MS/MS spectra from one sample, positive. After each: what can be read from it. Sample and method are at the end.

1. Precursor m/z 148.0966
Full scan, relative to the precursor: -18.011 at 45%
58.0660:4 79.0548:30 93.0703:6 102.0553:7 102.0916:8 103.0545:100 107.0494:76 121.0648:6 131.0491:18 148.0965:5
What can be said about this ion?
Composition C6H14NO3+; not identified further. Some main peaks are unassigned, so the spectrum may be mixed. RT 5.1 min. Collision energy 30.

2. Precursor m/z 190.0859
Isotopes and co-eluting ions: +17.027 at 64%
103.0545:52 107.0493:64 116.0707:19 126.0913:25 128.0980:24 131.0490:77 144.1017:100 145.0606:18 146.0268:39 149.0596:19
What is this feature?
Tentative composition C11H12NO2+. RT 5.1 min. Collision energy 30.

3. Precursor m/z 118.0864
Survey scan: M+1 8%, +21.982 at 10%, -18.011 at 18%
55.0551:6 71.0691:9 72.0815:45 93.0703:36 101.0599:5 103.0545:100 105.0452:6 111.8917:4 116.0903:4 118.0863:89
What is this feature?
Composition C5H12NO2+; not identified further. A better scan would help confirm this. RT 5.1 min. Collision energy 30.

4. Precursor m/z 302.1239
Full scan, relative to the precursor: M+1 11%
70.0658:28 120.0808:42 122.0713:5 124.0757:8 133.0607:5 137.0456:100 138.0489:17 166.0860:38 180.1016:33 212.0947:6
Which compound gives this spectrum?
Small ions: 120.0808 C8H10N+, 70.0658 C4H8N+. Commonly read as 120.0808 (phenylalanine immonium), 70.0658 (proline immonium), though other structures fit. RT 5.1 min. Collision energy 30.

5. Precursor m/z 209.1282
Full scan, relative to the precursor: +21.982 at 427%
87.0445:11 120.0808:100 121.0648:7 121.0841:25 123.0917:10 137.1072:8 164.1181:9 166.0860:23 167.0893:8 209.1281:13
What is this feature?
Tentative composition C11H17N2O2+. This ion alone may not settle the call. RT 5.1 min. Collision energy 30.
Peak assignments: 209.1281 = C11H17N2O2+ (precursor); 166.0860 = C9H12NO2+; 137.1072 = C8H13N2+; 123.0917 = C7H11N2+; 121.0648 = C8H9O+; 120.0808 = C8H10N+; 87.0445 = C4H7O2+

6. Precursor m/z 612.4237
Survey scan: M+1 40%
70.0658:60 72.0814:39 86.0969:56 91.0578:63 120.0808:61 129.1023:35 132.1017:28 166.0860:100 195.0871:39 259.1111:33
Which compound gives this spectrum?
Small ions: 120.0808 C8H10N+, 86.0969 C5H12N+, 72.0814 C4H10N+, 70.0658 C4H8N+. Commonly read as 120.0808 (phenylalanine immonium), 86.0969 (leucine or isoleucine immonium), 70.0658 (proline immonium), though other structures fit. RT 5.1 min. Collision energy 30.

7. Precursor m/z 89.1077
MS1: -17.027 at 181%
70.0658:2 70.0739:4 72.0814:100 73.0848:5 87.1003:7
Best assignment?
Ion C4H13N2+, likely [M+H]+ of C4H12N2; structure open. RT 5.1 min. Collision energy 30.
Peak assignments: 72.0814 = C4H10N+
Ranked candidates for C4H12N2 [M+H]+: Putrescine, NCCCCN (0.11); 1,1-Dimethylethylenediamine, CN(C)CCN (0.05); N-Ethylethylenediamine, CCNCCN (0.03); something else (0.81)

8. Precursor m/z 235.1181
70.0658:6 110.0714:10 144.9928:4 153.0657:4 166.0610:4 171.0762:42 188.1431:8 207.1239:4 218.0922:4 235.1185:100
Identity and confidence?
Tentative composition C11H15N4O2+. RT 5.1 min. Collision energy 30.

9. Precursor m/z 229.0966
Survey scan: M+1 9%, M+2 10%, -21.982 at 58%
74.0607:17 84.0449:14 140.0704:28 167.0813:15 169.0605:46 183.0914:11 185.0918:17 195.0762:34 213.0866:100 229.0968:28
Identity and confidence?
Tentative composition C13H13N2O2+. This ion alone may not settle the call. Some main peaks are unassigned, so the spectrum may be mixed. RT 5.1 min. Collision energy 30.

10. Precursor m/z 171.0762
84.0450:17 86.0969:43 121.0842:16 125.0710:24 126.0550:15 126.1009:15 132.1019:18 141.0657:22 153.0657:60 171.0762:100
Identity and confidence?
Tentative composition C7H11N2O3+. The spectrum may be mixed. RT 5.1 min. Collision energy 30.

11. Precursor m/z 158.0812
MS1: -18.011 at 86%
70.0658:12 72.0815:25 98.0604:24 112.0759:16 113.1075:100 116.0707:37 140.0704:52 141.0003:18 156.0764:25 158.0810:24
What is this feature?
Ion C7H12NO3+, likely [M+H]+ of C7H11NO3; structure open. RT 5.1 min. Collision energy 30.
Peak assignments: 158.0810 = C7H12NO3+ (precursor); 140.0704 = C7H10NO2+; 116.0707 = C5H10NO2+; 112.0759 = C6H10NO+; 98.0604 = C5H8NO+; 72.0815 = C4H10N+; 70.0658 = C4H8N+

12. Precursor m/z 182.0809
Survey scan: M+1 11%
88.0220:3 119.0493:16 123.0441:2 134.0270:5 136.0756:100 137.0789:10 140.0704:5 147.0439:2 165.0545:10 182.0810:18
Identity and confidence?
Tentatively Tyrosine, NC(Cc1ccc(O)cc1)C(=O)O or a related isomer (C9H11NO3, [M+H]+). RT 5.1 min. Collision energy 30.
Peak assignments: 182.0810 = C9H12NO3+ (precursor); 165.0545 = C9H9O3+; 140.0704 = C7H10NO2+; 136.0756 = C8H10NO+; 119.0493 = C8H7O+
Ranked candidates for C9H11NO3 [M+H]+: Tyrosine, NC(Cc1ccc(O)cc1)C(=O)O (0.44); something else (0.56)

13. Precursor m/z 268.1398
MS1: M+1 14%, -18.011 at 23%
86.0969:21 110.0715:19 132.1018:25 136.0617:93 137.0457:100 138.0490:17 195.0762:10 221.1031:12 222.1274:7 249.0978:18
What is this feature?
Tentative composition C11H18N5O3+. RT 5.1 min. Collision energy 30.
Peak assignments: 221.1031 = C10H13N4O2+; 195.0762 = C9H11N2O3+; 137.0457 = C5H5N4O+; 136.0617 = C5H6N5+; 132.1018 = C6H14NO2+; 110.0715 = C5H8N3+; 86.0969 = C5H12N+

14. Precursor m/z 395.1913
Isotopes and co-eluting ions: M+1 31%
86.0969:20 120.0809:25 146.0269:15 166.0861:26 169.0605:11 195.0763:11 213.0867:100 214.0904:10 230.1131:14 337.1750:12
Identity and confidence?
Small ions: 169.0605 C7H9N2O3+, 120.0809 C8H10N+, 86.0969 C5H12N+. Commonly read as 120.0809 (phenylalanine immonium), 86.0969 (leucine or isoleucine immonium), though other structures fit. RT 5.2 min. Collision energy 30.

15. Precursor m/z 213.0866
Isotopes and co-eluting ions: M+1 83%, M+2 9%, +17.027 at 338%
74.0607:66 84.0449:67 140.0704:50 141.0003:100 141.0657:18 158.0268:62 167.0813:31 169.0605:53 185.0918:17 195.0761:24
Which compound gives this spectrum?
Neutral losses: H2O to 195.0761, CO to 185.0918, CH2O2 to 167.0813, C5H7NO3 to 84.0449. Small ions: 169.0605 C7H9N2O3+, 141.0657 C6H9N2O2+, 84.0449 C4H6NO+, 74.0607 C3H8NO+. Commonly read as 84.0449 (glutamate or glutamine fragment), though other structures fit. RT 5.2 min. Collision energy 30.

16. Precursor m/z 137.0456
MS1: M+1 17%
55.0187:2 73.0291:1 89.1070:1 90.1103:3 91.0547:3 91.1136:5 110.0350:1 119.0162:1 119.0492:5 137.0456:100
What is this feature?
Neutral losses: HCN to 110.0350, CH2O2 + H2O to 73.0291. Small ions: 91.0547 C7H7+, 73.0291 C3H5O2+. Commonly read as 91.0547 (benzyl or tropylium), though other structures fit. RT 5.2 min. Collision energy 30.

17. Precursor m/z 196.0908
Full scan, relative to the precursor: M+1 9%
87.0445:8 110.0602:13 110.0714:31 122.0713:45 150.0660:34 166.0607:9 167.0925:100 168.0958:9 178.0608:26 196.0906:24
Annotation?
Tentatively Cyclo(-Gly-His), O=C1CNC(=O)C(Cc2cnc[nH]2)N1 or a related isomer (C8H10N4O2, [M+H]+). What was isolated is the M+1 isotope of that ion. RT 5.2 min. Collision energy 30.

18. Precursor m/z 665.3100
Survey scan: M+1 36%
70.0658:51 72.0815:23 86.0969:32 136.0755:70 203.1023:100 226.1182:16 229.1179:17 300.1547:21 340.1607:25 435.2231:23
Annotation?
Small ions: 86.0969 C5H12N+, 72.0815 C4H10N+, 70.0658 C4H8N+. Commonly read as 86.0969 (leucine or isoleucine immonium), 70.0658 (proline immonium), though other structures fit. RT 5.2 min. Collision energy 30.

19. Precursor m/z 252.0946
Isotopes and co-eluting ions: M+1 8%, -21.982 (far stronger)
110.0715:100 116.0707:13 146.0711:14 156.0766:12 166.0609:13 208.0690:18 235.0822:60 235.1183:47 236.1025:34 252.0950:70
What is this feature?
Tentative composition C9H15N3NaO4+. This ion alone may not settle the call. RT 5.3 min. Collision energy 30.
Peak assignments: 252.0950 = C9H15N3NaO4+ (precursor); 208.0690 = C7H11N3NaO3+; 166.0609 = C7H8N3O2+; 156.0766 = C6H10N3O2+; 146.0711 = C8H8N3+; 116.0707 = C5H10NO2+; 110.0715 = C5H8N3+

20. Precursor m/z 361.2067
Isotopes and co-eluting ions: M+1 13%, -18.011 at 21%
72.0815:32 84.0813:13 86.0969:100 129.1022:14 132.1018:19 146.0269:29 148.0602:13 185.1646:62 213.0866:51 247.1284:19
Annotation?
Small ions: 86.0969 C5H12N+, 84.0813 C5H10N+, 72.0815 C4H10N+. Commonly read as 86.0969 (leucine or isoleucine immonium), though other structures fit. RT 5.3 min. Collision energy 30.

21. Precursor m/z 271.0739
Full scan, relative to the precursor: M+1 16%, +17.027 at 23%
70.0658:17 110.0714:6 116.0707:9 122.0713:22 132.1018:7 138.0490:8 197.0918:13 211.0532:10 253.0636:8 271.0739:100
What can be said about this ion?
Neutral losses: H2O to 253.0636, C2H4O2 to 211.0532. Small ions: 116.0707 C5H10NO2+, 70.0658 C4H8N+. Commonly read as 70.0658 (proline immonium), though other structures fit. RT 5.3 min. Collision energy 30.

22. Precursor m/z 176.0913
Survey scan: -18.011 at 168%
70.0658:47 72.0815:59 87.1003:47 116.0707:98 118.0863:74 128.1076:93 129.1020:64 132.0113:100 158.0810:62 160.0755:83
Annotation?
Ion C7H14NO4+, likely [M+H]+ of C7H13NO4; structure open. RT 5.3 min. Collision energy 30.

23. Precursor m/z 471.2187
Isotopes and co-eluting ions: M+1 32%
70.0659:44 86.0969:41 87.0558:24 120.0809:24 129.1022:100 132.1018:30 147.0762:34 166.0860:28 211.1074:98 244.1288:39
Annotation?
Small ions: 147.0762 C5H11N2O3+, 120.0809 C8H10N+, 87.0558 C3H7N2O+, 86.0969 C5H12N+, 70.0659 C4H8N+. Commonly read as 120.0809 (phenylalanine immonium), 86.0969 (leucine or isoleucine immonium), 70.0659 (proline immonium), though other structures fit. RT 5.3 min. Collision energy 30.

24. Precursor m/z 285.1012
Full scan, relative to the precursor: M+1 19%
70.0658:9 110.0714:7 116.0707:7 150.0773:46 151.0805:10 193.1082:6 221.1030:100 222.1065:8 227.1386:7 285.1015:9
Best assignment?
Small ions: 116.0707 C5H10NO2+, 70.0658 C4H8N+. RT 5.3 min. Collision energy 30.

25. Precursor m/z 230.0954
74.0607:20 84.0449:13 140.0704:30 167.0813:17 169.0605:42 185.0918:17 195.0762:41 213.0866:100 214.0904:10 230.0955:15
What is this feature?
Small ions: 84.0449 C4H6NO+, 74.0607 C3H8NO+. The spectrum may be mixed. RT 5.3 min. Collision energy 30.

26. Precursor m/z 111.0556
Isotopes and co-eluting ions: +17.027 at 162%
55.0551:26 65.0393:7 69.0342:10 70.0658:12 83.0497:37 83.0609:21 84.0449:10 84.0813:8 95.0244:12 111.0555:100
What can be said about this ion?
Ion C5H7N2O+, likely [M+H]+ of C5H6N2O; structure open. RT 5.3 min. Collision energy 30.
Peak assignments: 111.0555 = C5H7N2O+ (precursor); 95.0244 = C4H3N2O+; 84.0449 = C4H6NO+; 83.0609 = C4H7N2+; 69.0342 = C4H5O+; 55.0551 = C4H7+

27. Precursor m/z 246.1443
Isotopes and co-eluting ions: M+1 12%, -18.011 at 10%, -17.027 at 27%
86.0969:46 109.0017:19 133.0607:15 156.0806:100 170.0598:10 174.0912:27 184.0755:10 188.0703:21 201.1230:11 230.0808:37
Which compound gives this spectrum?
Ion C10H20N3O4+, likely [M+H]+ of C10H19N3O4; structure open. Some main peaks are unassigned, so the spectrum may be mixed. RT 5.3 min. Collision energy 30.

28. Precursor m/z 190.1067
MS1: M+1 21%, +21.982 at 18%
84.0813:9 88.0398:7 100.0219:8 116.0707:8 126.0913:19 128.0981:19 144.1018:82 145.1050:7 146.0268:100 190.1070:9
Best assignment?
Composition C8H16NO4+; not identified further. Some main peaks are unassigned, so the spectrum may be mixed. RT 5.4 min. Collision energy 30.

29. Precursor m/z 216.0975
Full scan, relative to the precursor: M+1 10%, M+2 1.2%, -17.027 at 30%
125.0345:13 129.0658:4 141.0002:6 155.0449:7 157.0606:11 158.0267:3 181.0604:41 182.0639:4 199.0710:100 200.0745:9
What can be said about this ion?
Ion C8H14N3O4+, likely [M+H]+ of C8H13N3O4; structure open. RT 5.4 min. Collision energy 30.
Peak assignments: 199.0710 = C8H11N2O4+; 181.0604 = C8H9N2O3+; 157.0606 = C6H9N2O3+; 155.0449 = C6H7N2O3+; 129.0658 = C5H9N2O2+; 125.0345 = C5H5N2O2+

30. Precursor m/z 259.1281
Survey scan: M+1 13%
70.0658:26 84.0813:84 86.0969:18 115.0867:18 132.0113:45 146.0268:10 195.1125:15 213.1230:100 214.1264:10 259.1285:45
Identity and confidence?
Ion C11H19N2O5+, likely [M+H]+ of C11H18N2O5; structure open. Likely class: Carboxylic acids and derivatives. RT 5.4 min. Collision energy 30.
Peak assignments: 259.1285 = C11H19N2O5+ (precursor); 213.1230 = C10H17N2O3+; 195.1125 = C10H15N2O2+; 115.0867 = C5H11N2O+; 86.0969 = C5H12N+; 84.0813 = C5H10N+; 70.0658 = C4H8N+

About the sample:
Source: Mus musculus gut microbiota
Acquired on: Thermo Q Exactive Orbitrap
Study design: Fecal microbiota from mice were cultured anaerobically with 13C-labelled inulin or 13C-cellulose to trace fiber-derived metabolites. The design pairs each mouse sample across the two fibers, and the culture medium was analysed by stable isotope-resolved metabolomics.
Method: HILIC positive mode
Time: 24 h
Dose: 4 g/L
Treatment: 13C-cellulose
Material: culture medium of fecal microbiota
Study: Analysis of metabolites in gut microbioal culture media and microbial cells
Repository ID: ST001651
